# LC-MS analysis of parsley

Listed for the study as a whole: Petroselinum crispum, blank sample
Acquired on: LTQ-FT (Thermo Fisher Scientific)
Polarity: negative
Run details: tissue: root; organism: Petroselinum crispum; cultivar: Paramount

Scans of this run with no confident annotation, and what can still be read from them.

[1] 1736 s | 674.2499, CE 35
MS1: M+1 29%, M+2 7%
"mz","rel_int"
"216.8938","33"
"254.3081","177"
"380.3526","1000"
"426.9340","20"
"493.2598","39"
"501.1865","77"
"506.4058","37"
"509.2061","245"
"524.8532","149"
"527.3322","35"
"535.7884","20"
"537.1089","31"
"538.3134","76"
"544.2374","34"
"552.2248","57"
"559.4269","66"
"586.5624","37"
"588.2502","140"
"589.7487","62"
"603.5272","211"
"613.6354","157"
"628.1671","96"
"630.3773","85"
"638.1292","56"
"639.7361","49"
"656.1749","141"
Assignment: Losses from the precursor: C3H2O3 to 588.2502. Ranked ion formulas (unconfirmed): C30H46NO12P2- 0.12.

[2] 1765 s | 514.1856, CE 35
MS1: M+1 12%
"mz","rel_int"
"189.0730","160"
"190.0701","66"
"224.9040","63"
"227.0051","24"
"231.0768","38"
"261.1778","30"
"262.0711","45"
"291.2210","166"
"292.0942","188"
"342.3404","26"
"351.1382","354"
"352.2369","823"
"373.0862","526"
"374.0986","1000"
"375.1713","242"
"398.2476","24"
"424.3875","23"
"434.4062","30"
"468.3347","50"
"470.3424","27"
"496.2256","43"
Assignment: Composition C20H33O15-; not identified further. What was isolated is the M+1 isotope of that ion.

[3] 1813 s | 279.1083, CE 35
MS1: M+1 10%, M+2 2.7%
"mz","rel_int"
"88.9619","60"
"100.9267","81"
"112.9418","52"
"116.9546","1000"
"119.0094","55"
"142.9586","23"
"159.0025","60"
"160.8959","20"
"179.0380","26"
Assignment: Composition C11H19O8-; not identified further. This scan alone may not settle the call. Much of the strong signal is not assigned to this ion.

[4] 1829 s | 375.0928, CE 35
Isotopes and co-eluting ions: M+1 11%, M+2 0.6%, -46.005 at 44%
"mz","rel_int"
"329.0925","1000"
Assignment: Ion formula probably C15H19O11-.

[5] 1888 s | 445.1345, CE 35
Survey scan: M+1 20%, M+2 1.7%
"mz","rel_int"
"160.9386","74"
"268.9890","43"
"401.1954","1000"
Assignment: Ion formula probably C19H25O12-. This scan alone may not settle the call. Much of the strong signal is not assigned to this ion.

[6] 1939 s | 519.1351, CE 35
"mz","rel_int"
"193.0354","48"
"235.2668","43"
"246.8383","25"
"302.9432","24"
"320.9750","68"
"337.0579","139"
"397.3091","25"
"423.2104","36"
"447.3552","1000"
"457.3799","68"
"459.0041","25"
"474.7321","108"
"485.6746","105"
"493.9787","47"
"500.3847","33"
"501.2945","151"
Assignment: Ion formula probably C21H27O15-. This ion alone may not settle the call. Much of the strong signal is not assigned to this ion. The spectrum may be mixed.

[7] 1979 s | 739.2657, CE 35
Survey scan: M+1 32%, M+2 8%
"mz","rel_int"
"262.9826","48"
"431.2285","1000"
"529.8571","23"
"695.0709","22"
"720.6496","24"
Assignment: Ranked ion formulas (unconfirmed): C42H44O10P- 0.34; C44H39N2O9- 0.15.

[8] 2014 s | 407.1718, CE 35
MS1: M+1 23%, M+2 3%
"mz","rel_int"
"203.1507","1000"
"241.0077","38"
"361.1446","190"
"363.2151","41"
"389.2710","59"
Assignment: Ranked ion formulas (unconfirmed): C22H23N4O4- 0.32.

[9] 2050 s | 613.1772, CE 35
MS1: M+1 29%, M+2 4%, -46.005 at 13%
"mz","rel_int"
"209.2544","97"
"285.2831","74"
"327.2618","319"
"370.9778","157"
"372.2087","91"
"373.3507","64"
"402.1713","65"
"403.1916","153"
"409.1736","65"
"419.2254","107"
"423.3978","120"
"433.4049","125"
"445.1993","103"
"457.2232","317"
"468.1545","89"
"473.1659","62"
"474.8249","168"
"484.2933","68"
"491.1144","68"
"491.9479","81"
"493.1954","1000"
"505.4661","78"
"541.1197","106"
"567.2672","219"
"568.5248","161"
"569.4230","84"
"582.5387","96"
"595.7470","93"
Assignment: Ion formula probably C27H33O16-.

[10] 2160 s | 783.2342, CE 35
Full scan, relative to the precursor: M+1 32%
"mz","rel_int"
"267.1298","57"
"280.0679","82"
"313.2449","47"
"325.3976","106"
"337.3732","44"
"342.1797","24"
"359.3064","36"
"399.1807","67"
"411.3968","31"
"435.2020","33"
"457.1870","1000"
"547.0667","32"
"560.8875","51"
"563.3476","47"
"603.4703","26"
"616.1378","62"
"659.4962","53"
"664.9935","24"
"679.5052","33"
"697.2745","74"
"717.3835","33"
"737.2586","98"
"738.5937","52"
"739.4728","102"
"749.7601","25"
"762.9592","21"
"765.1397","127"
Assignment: Ion formula probably C35H43O20-. This scan alone may not settle the call. Confidence 0.79.

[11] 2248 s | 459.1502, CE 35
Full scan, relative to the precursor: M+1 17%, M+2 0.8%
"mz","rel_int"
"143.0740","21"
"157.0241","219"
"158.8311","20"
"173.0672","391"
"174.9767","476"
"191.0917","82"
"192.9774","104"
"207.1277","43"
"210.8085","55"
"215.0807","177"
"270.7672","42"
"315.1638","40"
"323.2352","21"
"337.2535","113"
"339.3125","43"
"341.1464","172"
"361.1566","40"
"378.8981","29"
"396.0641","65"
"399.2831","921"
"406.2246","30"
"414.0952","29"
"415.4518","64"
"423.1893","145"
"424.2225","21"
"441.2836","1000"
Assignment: Composition C20H27O12-; not identified further. This scan alone may not settle the call. Much of the strong signal is not assigned to this ion.

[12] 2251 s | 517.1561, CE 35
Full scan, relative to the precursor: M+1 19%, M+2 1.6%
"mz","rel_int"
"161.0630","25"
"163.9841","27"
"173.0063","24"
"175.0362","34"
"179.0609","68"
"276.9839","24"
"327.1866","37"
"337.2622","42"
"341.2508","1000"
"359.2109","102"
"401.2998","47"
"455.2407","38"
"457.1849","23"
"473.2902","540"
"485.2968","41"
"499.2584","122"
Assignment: Ion formula probably C22H29O14-. This scan alone may not settle the call. Much of the strong signal is not assigned to this ion.

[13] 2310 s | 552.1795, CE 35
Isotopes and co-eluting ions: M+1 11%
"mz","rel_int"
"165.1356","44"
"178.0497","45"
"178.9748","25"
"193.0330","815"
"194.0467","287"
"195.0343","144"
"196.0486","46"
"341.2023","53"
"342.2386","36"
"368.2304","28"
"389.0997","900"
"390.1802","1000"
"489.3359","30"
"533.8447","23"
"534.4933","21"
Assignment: Ion formula probably C26H31O13-. What was isolated is the M+1 isotope of that ion.

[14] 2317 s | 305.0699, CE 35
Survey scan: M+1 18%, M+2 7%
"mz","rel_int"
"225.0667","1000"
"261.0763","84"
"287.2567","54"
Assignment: Ranked ion formulas (unconfirmed): C15H14ClN2O3- 0.12.

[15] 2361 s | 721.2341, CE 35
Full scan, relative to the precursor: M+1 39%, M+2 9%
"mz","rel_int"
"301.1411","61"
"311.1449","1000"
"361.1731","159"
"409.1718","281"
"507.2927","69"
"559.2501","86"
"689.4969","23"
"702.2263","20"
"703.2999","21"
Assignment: [M+HCOO]- of C33H40O15; a weak lead is Icariin, COc1ccc(-c2oc3c(CC=C(C)C)c(OC4OC(CO)C(O)C(O)C4O)cc(O)c3c(=O)c2OC2OC(C)C(O)C(O)C2O)cc1 or something close to it. Confidence 0.56.
Ranked candidates for C33H40O15 [M+HCOO]-: 56% Icariin, COc1ccc(-c2oc3c(CC=C(C)C)c(OC4OC(CO)C(O)C(O)C4O)cc(O)c3c(=O)c2OC2OC(C)C(O)C(O)C2O)cc1; 44% something else

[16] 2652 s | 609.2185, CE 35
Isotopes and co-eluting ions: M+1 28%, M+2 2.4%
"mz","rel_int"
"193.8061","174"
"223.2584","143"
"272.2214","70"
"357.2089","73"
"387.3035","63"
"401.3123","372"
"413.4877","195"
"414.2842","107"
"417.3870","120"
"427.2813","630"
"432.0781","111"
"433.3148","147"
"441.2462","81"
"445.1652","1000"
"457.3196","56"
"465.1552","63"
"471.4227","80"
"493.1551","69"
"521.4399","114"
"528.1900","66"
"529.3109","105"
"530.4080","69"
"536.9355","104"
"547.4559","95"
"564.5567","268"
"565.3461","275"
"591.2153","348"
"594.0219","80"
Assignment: Fragments: 445.1652 C27H25O6-, 357.2089 C22H29O4-. Ion formula probably C29H37O14-. Much of the strong signal is not assigned to this ion.

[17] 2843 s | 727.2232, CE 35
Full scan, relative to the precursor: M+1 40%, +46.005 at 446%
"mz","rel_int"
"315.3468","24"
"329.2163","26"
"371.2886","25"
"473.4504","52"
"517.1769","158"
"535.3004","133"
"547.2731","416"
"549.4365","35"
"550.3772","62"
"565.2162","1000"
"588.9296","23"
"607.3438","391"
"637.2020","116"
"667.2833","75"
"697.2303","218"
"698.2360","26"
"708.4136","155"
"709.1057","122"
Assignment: Ion formula probably C36H39O16-.

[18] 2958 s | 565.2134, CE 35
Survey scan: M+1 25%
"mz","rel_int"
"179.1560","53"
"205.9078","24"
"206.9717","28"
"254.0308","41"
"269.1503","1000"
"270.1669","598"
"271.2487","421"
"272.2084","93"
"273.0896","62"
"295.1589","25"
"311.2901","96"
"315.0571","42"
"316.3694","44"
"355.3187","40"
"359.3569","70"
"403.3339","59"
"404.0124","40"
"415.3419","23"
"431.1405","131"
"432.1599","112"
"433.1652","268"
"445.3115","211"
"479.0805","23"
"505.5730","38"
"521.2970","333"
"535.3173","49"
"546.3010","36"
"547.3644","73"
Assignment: No confident match or formula.

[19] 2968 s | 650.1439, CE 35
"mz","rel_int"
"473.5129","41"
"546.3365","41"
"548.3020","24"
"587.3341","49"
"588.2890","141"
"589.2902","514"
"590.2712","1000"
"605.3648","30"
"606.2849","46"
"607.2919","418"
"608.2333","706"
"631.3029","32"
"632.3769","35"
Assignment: Ion formula probably C29H29O17-. What was isolated is the M+1 isotope of that ion.
